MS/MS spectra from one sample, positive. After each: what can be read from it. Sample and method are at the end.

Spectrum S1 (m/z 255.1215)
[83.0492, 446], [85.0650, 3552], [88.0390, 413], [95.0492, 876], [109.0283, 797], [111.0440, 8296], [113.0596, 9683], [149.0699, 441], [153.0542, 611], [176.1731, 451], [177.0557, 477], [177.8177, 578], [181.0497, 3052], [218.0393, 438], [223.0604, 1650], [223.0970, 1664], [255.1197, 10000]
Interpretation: Low-mass fragments fit 95.0492 C6H7O+, 85.0650 C5H9O+. Tentative formulas, best first: C13H19O5+, score 0.28. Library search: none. Observed at 550 s.

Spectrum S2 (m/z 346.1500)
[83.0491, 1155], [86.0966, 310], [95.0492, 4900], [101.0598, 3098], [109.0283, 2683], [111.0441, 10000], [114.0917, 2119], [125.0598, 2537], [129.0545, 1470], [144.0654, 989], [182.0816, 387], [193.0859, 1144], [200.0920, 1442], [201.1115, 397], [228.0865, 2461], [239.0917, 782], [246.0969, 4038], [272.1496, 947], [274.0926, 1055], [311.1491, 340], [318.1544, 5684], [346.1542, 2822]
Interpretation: Tentative composition C15H24NO8+. Observed at 509 s.
Assigned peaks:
- 83.0491 C5H7O+
- 95.0492 C6H7O+
- 101.0598 C5H9O2+
- 109.0283 C6H5O2+
- 111.0441 C6H7O2+
- 114.0917 C6H12NO+
- 125.0598 C7H9O2+
- 129.0545 C6H9O3+
- 144.0654 C6H10NO3+
- 193.0859 C11H13O3+
- 200.0920 C9H14NO4+
- 228.0865 C10H14NO5+
- 239.0917 C12H15O5+
- 246.0969 C10H16NO6+
- 272.1496 C13H22NO5+ (C2H2O3 lost)
- 274.0926 C11H16NO7+ (C4H8O lost)
- 318.1544 C14H24NO7+ (CO lost)

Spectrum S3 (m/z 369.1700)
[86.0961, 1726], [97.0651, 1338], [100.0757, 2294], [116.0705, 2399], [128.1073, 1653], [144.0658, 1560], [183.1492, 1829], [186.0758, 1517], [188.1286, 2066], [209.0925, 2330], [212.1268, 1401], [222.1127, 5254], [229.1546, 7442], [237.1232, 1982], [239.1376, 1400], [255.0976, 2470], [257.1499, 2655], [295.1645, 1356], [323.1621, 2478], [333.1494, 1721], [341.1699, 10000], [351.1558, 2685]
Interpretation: Precursor loses 2 H2O to 333.1494. Low-mass fragments fit 144.0658 C6H10NO3+, 128.1073 C7H14NO+, 116.0705 C5H10NO2+, 97.0651 C6H9O+, 86.0961 C5H12N+. Commonly read as 86.0961 (leucine or isoleucine immonium), though other structures fit. No confident formula. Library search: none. Observed at 533 s.

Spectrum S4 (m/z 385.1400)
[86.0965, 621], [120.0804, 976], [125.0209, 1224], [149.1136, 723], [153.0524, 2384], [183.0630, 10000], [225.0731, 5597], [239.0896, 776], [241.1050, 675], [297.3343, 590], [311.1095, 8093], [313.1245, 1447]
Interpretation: Low-mass fragments fit 120.0804 C8H10N+, 86.0965 C5H12N+. No confident formula. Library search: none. Observed at 553 s.

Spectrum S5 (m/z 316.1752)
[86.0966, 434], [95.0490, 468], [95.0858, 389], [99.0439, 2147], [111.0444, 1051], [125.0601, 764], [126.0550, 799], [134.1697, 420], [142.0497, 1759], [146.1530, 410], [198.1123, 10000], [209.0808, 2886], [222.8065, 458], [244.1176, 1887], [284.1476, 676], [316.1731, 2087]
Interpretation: Tentative composition C15H26NO6+. Observed at 503 s.
Assigned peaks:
- 86.0966 C5H12N+
- 95.0490 C6H7O+
- 99.0439 C5H7O2+
- 111.0444 C6H7O2+
- 125.0601 C7H9O2+
- 126.0550 C6H8NO2+
- 142.0497 C6H8NO3+
- 146.1530 C8H20NO+
- 198.1123 C10H16NO3+
- 244.1176 C11H18NO5+ (C4H8O lost)
- 316.1731 C15H26NO6+ (precursor)

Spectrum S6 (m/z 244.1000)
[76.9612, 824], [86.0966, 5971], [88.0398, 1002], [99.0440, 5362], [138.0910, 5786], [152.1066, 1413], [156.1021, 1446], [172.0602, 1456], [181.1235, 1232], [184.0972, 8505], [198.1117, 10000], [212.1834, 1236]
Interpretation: Tentative formulas, best first: C11H18NO3S+, score 0.82. The first would be C11H17NO3S as [M+H]+. If C11H18NO3S+: fragments: 198.1117 C10H16NO3+, 184.0972 C9H14NO3+, 156.1021 C8H14NO2+, 152.1066 C9H14NO+, 138.0910 C8H12NO+, 99.0440 C5H7O2+, 88.0398 C3H6NO2+, 86.0966 C5H12N+. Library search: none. Observed at 497 s.

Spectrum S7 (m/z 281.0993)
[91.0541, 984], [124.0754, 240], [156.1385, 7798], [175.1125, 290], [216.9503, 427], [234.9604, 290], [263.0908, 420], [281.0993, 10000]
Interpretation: Tentative formulas, best first: C10H21N2O3S2+, score 0.63. The first would be C10H20N2O3S2 as [M+H]+. If C10H21N2O3S2+: assigned ions: 156.1385 C9H18NO+, 91.0541 C7H7+. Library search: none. Observed at 519 s.

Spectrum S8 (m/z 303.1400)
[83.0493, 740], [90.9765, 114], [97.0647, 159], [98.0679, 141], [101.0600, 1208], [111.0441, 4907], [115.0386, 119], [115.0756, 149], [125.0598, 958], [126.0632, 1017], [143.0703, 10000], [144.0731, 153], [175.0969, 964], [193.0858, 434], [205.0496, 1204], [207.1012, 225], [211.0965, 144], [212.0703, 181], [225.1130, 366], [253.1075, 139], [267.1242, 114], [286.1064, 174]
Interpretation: Low-mass fragments fit 125.0598 C7H9O2+, 101.0600 C5H9O2+, 83.0493 C5H7O+. No confident formula. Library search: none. Observed at 587 s.

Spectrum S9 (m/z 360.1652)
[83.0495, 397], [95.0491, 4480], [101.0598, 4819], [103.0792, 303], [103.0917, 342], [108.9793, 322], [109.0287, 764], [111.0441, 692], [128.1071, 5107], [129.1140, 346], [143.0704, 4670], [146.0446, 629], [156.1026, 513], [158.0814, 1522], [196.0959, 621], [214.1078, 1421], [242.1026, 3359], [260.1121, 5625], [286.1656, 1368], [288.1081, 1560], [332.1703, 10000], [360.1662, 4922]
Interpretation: Precursor loses CO to 332.1703, C2H2O3 to 286.1656, C6H10O4 to 214.1078. Tentative formulas, best first: C16H26NO8+, score 0.87. If C16H26NO8+: fragments: 332.1703 C15H26NO7+, 288.1081 C12H18NO7+, 286.1656 C14H24NO5+, 260.1121 C11H18NO6+, 242.1026 C11H16NO5+, 214.1078 C10H16NO4+, 196.0959 C10H14NO3+, 158.0814 C7H12NO3+, 156.1026 C8H14NO2+, 143.0704 C7H11O3+, 111.0441 C6H7O2+, 109.0287 C6H5O2+, 101.0598 C5H9O2+, 95.0491 C6H7O+. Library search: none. Observed at 587 s.

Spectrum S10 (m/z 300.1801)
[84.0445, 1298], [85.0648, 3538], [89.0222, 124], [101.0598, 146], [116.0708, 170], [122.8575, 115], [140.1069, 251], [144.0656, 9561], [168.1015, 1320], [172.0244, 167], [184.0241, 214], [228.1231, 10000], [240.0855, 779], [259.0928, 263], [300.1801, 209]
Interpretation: Tentative composition C15H26NO5+. Observed at 570 s.
Assigned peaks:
- 84.0445 C4H6NO+
- 85.0648 C5H9O+
- 144.0656 C6H10NO3+
- 168.1015 C9H14NO2+
- 228.1231 C11H18NO4+ (C4H8O lost)
- 300.1801 C15H26NO5+ (precursor)

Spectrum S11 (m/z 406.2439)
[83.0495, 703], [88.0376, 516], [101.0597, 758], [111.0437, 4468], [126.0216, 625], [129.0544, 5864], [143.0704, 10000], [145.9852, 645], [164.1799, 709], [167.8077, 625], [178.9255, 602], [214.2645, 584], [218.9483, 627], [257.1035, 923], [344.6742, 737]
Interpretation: Tentative composition C19H36NO8+. Observed at 585 s.
Assigned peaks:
- 83.0495 C5H7O+
- 101.0597 C5H9O2+
- 111.0437 C6H7O2+
- 129.0544 C6H9O3+
- 143.0704 C7H11O3+

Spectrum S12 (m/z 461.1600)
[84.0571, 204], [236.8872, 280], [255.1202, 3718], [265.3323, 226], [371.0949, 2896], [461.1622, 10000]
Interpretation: Tentative formulas, best first: C22H30NaO7S+, score 0.22. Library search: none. Observed at 502 s.

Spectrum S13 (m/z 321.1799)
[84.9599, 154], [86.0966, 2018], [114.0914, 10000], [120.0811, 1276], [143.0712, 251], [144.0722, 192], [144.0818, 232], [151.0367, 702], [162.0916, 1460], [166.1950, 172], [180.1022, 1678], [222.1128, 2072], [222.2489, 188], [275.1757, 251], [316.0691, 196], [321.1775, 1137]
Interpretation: Ion C17H25N2O4+, likely [M+H]+ of C17H24N2O4; structure open. Likely class: Carboxylic acids and derivatives. Observed at 509 s.
Assigned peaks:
- 86.0966 C5H12N+
- 114.0914 C6H12NO+
- 120.0811 C8H10N+
- 162.0916 C10H12NO+
- 180.1022 C10H14NO2+
- 222.1128 C12H16NO3+ (C5H9NO lost)
- 321.1775 C17H25N2O4+ (precursor)

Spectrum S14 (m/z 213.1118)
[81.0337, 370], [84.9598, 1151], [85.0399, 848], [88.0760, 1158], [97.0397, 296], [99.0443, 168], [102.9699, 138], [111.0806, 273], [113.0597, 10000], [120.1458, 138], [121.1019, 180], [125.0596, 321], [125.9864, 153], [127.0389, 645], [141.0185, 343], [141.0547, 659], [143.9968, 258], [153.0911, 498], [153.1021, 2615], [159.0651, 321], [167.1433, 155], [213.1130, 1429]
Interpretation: Tentative composition C11H17O4+. Observed at 496 s.
Assigned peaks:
- 113.0597 C6H9O2+
- 127.0389 C6H7O3+ (C5H10O lost)
- 141.0547 C7H9O3+ (C4H8O lost)
- 153.0911 C9H13O2+ (C2H4O2 lost)
- 213.1130 C11H17O4+ (precursor)

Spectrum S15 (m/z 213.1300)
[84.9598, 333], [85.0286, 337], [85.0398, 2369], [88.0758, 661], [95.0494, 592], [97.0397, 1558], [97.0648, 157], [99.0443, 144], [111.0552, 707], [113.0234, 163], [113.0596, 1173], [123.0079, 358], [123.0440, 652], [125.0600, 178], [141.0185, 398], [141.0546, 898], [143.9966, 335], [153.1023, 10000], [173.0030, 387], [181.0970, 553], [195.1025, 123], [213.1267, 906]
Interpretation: Low-mass fragments fit 95.0494 C6H7O+. No confident formula. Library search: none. Observed at 500 s.

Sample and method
Organism or sample type: Serratia plymuthica
Acquired on: Q-Exactive
Preparation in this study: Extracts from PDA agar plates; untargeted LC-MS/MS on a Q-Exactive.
Medium: PDA agar
Treatment: monoculture
Study: Fusarium - Serratia Interaction
